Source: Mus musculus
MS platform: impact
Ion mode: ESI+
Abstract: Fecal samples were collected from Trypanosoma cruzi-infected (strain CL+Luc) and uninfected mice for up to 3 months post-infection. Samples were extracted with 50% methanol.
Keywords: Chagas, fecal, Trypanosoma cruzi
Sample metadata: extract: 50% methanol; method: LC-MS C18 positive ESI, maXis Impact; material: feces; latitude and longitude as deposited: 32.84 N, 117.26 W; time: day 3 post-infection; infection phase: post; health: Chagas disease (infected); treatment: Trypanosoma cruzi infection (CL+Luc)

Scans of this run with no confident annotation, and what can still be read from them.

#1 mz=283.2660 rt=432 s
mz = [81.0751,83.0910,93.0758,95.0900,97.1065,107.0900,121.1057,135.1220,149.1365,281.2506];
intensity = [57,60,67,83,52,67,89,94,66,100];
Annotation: Tentative composition C18H35O2+. Much of the strong signal is not assigned to this ion.

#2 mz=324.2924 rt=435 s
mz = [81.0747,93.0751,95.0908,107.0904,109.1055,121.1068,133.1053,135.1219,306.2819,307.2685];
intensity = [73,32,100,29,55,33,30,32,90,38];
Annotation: Tentative composition C20H38NO2+. A better scan would help confirm this. Much of the strong signal is not assigned to this ion.

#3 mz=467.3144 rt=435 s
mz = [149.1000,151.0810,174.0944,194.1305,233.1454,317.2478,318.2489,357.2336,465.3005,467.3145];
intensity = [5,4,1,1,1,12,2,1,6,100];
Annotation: Tentative composition C28H44NaO4+. A better scan would help confirm this.

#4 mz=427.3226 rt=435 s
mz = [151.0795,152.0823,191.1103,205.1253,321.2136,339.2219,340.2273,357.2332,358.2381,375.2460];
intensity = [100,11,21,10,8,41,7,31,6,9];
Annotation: Likely formula C28H42O3 ([M+H]+, ion C28H43O3+). Much of the strong signal is not assigned to this ion.

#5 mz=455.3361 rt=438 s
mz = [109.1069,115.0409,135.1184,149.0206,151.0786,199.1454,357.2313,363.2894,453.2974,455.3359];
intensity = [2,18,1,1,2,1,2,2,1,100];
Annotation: Composition C24H48NaO6+; not identified further. A better scan would help confirm this.

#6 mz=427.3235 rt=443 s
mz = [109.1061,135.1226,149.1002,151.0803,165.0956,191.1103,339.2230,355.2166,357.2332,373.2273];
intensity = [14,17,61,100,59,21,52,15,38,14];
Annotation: Tentative composition C28H43O3+. A better scan would help confirm this. Much of the strong signal is not assigned to this ion.

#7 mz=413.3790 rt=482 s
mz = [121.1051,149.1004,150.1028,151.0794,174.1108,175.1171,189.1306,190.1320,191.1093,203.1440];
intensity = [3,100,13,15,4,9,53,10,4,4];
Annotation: Tentative composition C29H49O+. A better scan would help confirm this. Much of the strong signal is not assigned to this ion.

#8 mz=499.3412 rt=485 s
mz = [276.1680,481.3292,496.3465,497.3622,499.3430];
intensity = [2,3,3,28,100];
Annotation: Tentative composition C29H48NaO5+. A better scan would help confirm this.

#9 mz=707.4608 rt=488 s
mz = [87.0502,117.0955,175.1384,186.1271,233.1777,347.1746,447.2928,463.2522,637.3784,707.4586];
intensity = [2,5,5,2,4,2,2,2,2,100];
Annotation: Tentative composition C34H68NaO13+. A better scan would help confirm this. (p = 0.64).
Assigned peaks: 637.3784 = C29H58NaO13+ | 463.2522 = C20H40NaO10+ | 447.2928 = C21H44NaO8+ | 347.1746 = C16H27O8+ | 233.1777 = C12H25O4+

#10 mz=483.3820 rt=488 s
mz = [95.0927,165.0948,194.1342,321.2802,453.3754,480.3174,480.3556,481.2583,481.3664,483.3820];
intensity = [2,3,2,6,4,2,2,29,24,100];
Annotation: Tentative composition C30H52NaO3+. A better scan would help confirm this.

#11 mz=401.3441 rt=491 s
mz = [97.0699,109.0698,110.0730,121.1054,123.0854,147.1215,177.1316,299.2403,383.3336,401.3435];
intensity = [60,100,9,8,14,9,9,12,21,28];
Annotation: Likely formula C27H44O2 ([M+H]+, ion C27H45O2+). Much of the strong signal is not assigned to this ion.

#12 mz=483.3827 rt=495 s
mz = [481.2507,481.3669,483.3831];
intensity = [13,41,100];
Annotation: Tentative composition C30H52NaO3+. A better scan would help confirm this.

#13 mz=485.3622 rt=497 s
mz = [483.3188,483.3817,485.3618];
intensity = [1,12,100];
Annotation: Composition C29H50NaO4+; not identified further. This ion alone may not settle the call.

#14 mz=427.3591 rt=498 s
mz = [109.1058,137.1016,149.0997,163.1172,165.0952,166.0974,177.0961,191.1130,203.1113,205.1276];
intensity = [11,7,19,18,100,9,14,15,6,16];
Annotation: Composition C29H47O2+; not identified further. A better scan would help confirm this. Much of the strong signal is not assigned to this ion.

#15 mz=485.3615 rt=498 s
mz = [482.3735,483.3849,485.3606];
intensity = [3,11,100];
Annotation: Composition C29H50NaO4+; not identified further. This ion alone may not settle the call.

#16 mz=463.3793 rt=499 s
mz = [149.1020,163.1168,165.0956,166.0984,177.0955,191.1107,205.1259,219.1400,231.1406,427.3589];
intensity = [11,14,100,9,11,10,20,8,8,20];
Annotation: Tentative composition C29H51O4+. This ion alone may not settle the call. Much of the strong signal is not assigned to this ion.

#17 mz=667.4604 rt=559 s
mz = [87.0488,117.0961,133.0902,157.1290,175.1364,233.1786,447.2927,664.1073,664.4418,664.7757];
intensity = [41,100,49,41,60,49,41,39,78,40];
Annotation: Unassigned.

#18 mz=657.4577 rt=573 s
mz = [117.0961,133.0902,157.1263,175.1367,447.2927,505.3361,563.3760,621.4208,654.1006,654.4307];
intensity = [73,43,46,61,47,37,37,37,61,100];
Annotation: Tentative composition C34H66NaO10+. The call may need more than this one scan. Much of the strong signal is not assigned to this ion.

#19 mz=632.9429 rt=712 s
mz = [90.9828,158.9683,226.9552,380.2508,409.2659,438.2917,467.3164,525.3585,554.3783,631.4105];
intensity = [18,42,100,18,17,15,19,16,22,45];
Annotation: Likely inorganic or metal-containing ion. A better scan would help confirm this. (p = 0.57)

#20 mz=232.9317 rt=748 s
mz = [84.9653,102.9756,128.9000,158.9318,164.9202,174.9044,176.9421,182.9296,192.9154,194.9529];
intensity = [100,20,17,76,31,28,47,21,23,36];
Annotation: Likely inorganic or metal-containing ion. (p = 0.80)
